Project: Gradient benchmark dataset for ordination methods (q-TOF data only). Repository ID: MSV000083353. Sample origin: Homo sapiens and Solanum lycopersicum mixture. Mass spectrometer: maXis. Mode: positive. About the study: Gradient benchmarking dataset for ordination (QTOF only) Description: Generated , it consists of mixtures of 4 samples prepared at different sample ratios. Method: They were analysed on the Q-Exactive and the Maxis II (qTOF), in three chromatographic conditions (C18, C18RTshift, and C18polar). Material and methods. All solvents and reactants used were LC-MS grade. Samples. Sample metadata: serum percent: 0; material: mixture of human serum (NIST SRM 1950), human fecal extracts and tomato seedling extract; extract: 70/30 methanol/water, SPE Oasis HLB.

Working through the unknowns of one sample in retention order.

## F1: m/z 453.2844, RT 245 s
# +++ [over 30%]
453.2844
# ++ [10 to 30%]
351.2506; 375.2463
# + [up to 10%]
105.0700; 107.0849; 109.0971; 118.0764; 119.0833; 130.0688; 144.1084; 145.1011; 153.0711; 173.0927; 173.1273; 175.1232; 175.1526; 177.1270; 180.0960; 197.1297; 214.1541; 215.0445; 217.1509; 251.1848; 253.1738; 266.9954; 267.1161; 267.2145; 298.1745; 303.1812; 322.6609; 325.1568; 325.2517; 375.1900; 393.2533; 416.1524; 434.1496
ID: By mass alone: 145.1011 C11H13+, 107.0849 C8H11+, 105.0700 C8H9+.

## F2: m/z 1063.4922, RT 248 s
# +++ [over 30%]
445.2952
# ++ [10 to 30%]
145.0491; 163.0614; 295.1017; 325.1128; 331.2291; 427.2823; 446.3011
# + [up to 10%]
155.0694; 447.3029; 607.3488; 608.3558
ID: Ion C50H79O24+, likely [M+H]+ of C50H78O24; structure open. Likely class: Steroids and steroid derivatives.
Assigned peaks: 607.3488: C33H51O10+ | 445.2952: C27H41O5+ | 325.1128: C12H21O10+ | 295.1017: C11H19O9+ | 145.0491: C6H9O4+
Possible structures for C50H78O24 [M+H]+ (probability): CC1CCC2(OC1)OC1CC3C4CCC5CC(OC6OC(CO)C(OC7OC(CO)C(O)C(OC8OCC(O)C(O)C8O)C7OC7OC(CO)C(O)C(O)C7O)C(O)C6O)C(O)CC5(C)C4=CC(=O)C3(C)C1C2C, p=0.30 | something else, p=0.70

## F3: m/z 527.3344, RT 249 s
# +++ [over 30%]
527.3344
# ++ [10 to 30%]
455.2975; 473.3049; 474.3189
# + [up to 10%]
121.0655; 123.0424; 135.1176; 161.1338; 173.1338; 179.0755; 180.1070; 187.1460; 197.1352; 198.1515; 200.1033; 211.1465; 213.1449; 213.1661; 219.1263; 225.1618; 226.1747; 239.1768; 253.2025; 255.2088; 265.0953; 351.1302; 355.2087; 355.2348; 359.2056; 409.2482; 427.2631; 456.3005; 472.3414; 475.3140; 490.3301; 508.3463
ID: Ion formula probably C30H48NaO6+.

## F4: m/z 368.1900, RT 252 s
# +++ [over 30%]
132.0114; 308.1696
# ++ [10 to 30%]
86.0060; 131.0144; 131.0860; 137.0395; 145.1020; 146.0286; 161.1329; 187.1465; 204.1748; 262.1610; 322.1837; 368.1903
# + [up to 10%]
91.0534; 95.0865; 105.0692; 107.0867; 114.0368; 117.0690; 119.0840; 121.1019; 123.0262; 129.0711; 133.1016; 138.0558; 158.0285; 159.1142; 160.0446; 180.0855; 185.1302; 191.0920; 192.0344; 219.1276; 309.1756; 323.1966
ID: Ion C19H30NO4S+, likely [M+H]+ of C19H29NO4S; structure open.
Assigned peaks: 368.1903: C19H30NO4S+ precursor | 322.1837: C18H28NO2S+ loss of CH2O2 | 308.1696: C17H26NO2S+ loss of C2H4O2 | 204.1748: C14H22N+ loss of C5H8O4S | 161.1329: C12H17+ | 145.1020: C11H13+ | 138.0558: C7H8NO2+ | 133.1016: C10H13+ | 132.0114: C4H6NO2S+ | 131.0860: C10H11+ | 123.0262: C7H7S+ | 121.1019: C9H13+ | 117.0690: C9H9+ | 114.0368: C5H8NS+ | 105.0692: C8H9+ | 95.0865: C7H11+ | 91.0534: C7H7+ | 86.0060: C3H4NS+

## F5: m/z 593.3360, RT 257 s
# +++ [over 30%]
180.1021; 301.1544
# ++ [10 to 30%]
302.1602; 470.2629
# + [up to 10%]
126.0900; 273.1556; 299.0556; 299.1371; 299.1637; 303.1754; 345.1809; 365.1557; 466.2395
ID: Ion C33H45N4O6+, likely [M+H]+ of C33H44N4O6; structure open. Likely class: Tetrapyrroles and derivatives.
Assigned peaks: 470.2629: C26H36N3O5+ loss of C7H9NO | 466.2395: C31H32NO3+ loss of C2H13N3O3 | 345.1809: C19H25N2O4+ | 303.1754: C22H23O+ | 301.1544: C17H21N2O3+ | 299.1637: C19H23O3+ | 273.1556: C11H21N4O4+ | 180.1021: C10H14NO2+
Possible structures for C33H44N4O6 [M+H]+ (probability): Urobilinogen, CCC1=C(C)C(Cc2[nH]c(Cc3[nH]c(CC4NC(=O)C(C)=C4CC)c(C)c3CCC(=O)O)c(CCC(=O)O)c2C)NC1=O, p=0.47 | something else, p=0.53

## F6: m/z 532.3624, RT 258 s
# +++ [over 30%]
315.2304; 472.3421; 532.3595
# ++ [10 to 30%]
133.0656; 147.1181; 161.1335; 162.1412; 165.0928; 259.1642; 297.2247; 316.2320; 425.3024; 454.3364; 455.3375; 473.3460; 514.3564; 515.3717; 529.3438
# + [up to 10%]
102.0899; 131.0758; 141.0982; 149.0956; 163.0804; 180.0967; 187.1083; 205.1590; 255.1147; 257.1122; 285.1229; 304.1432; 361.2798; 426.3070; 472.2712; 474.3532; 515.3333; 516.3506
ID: Precursor loses C2H4O2 to 472.3421. By mass alone: 161.1335 C12H17+.

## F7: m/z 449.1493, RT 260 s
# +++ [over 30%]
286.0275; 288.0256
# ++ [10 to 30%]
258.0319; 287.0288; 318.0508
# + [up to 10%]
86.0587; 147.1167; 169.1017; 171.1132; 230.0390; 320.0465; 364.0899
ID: Ion C22H26ClN2O6+, likely [M+H]+ of C22H25ClN2O6; structure open.
Assigned peaks: 320.0465: C19H11ClNO2+ loss of C3H15NO4 | 286.0275: C15H9ClNO3+ loss of C7H17NO3 | 258.0319: C14H9ClNO2+ loss of C8H17NO4 | 171.1132: C8H15N2O2+ | 169.1017: C13H13+ | 147.1167: C11H15+
Possible structures for C22H25ClN2O6 [M+H]+ (probability): CCOC(=O)c1c(COCCNC(C)=O)nc(C)c(C(=O)OC)c1-c1ccccc1Cl (in silico), p=0.22 | something else, p=0.78

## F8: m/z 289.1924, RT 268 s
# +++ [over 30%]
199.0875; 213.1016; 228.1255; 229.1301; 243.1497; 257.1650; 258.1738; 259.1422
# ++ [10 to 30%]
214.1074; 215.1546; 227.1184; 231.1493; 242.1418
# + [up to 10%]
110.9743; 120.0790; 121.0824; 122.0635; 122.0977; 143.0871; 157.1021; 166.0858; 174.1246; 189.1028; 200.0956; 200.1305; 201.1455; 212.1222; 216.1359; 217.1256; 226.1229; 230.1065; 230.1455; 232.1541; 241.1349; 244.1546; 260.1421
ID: Ion formula probably C17H25N2O2+. A better scan would help confirm this.
Assigned peaks: 258.1738: C16H22N2O+• | 257.1650: C16H21N2O+ loss of CH4O | 243.1497: C15H19N2O+ loss of C2H6O | 242.1418: C15H18N2O+• | 241.1349: C15H17N2O+ loss of C2H8O | 231.1493: C14H19N2O+ loss of C3H6O | 228.1255: C14H16N2O+• | 227.1184: C14H15N2O+ loss of C3H10O | 226.1229: C15H16NO+ loss of C2H9NO | 215.1546: C14H19N2+ loss of C3H6O2 | 189.1028: C11H13N2O+ loss of C6H12O | 166.0858: C9H12NO2+ loss of C8H13N | 157.1021: C12H13+ loss of C5H12N2O2

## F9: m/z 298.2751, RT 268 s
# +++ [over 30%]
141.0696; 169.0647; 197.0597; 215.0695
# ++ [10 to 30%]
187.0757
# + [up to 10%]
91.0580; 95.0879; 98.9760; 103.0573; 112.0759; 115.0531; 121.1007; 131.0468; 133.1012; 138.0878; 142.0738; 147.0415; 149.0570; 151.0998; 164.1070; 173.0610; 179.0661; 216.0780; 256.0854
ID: Ion formula probably C18H36NO2+. Some main peaks are unassigned, so the spectrum may be mixed.

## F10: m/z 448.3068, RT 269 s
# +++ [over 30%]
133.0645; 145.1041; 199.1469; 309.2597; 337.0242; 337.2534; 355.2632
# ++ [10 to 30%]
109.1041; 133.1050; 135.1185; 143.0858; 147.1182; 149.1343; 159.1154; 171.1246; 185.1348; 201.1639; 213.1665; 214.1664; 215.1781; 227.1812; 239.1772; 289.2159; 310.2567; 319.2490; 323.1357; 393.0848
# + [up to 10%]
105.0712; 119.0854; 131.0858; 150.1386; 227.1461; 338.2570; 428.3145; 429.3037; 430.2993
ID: The ion is C26H42NO5+.

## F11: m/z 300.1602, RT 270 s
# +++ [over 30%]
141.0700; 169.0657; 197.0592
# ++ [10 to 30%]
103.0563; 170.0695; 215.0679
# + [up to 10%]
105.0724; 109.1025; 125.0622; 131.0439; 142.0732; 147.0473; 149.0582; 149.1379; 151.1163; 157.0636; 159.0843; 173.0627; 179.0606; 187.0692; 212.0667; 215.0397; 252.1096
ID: Ranked ion formulas (unconfirmed): C18H22NO3+ 0.60. If right, neutral C18H21NO3, [M+H]+. Assuming C18H22NO3+: fragments: 197.0592 C13H9O2+, 169.0657 C12H9O+, 141.0700 C11H9+.

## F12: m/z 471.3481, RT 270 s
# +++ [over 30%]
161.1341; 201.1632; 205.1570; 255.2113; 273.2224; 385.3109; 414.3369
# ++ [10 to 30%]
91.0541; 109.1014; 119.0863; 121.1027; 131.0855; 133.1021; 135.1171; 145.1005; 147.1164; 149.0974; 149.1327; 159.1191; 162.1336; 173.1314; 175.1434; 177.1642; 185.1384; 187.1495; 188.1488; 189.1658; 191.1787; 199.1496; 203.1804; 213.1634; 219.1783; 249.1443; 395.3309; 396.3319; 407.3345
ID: Ion formula probably C30H47O4+. This ion alone may not settle the call.
Assigned peaks: 395.3309: C28H43O+ loss of C2H4O3 | 385.3109: C26H41O2+ loss of C4H6O2 | 273.2224: C19H29O+ loss of C11H18O3 | 255.2113: C19H27+ | 213.1634: C16H21+ | 203.1804: C15H23+ | 201.1632: C15H21+ | 191.1787: C14H23+ | 177.1642: C13H21+ | 149.1327: C11H17+ | 147.1164: C11H15+ | 145.1005: C11H13+ | 135.1171: C10H15+ | 133.1021: C10H13+ | 131.0855: C10H11+ | 119.0863: C9H11+ | 109.1014: C8H13+ | 91.0541: C7H7+

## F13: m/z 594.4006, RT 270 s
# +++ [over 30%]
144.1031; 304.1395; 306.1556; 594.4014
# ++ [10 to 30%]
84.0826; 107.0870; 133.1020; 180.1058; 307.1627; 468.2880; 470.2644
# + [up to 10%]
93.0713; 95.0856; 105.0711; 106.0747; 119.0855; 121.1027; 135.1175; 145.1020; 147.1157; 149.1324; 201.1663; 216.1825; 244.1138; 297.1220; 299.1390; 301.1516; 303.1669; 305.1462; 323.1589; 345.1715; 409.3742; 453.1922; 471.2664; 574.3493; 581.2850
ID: By mass alone: 149.1324 C11H17+, 145.1020 C11H13+, 135.1175 C10H15+, 133.1020 C10H13+, 119.0855 C9H11+, 95.0856 C7H11+.

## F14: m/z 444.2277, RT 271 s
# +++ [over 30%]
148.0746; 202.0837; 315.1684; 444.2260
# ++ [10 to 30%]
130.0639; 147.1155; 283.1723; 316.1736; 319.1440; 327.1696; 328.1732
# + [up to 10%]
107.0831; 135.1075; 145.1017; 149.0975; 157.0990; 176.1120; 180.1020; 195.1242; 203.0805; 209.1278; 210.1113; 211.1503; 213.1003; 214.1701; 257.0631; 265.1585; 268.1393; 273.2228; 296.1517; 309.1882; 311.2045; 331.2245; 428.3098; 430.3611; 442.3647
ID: Ion formula probably C25H31N3NaO3+. A better scan would help confirm this.
Assigned peaks: 444.2260: C25H31N3NaO3+ precursor | 319.1440: C20H19N2O2+ loss of C5H12NNaO | 315.1684: C16H24N2NaO3+ loss of C9H7N | 273.2228: C19H29O+ loss of C6H2N3NaO2 | 265.1585: C19H21O+ loss of C6H10N3NaO2 | 213.1003: C11H14N2NaO+ | 210.1113: C9H17NNaO3+ | 209.1278: C11H17N2O2+ | 202.0837: C10H13NNaO2+ | 180.1020: C10H14NO2+ | 145.1017: C11H13+

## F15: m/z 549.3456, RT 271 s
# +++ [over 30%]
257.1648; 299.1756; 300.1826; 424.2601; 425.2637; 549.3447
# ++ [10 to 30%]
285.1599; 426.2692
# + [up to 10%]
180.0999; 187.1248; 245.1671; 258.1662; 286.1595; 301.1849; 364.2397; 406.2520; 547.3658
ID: Ion formula probably C32H45N4O4+. Likely class: Tetrapyrroles and derivatives.
Assigned peaks: 549.3447: C32H45N4O4+ precursor | 424.2601: C25H34N3O3+ loss of C7H11NO | 406.2520: C30H32N+ loss of C2H13N3O4 | 364.2397: C23H30N3O+ loss of C9H15NO3 | 300.1826: C18H24N2O2+• | 299.1756: C18H23N2O2+ | 286.1595: C21H20N+ | 285.1599: C17H21N2O2+ | 257.1648: C16H21N2O+
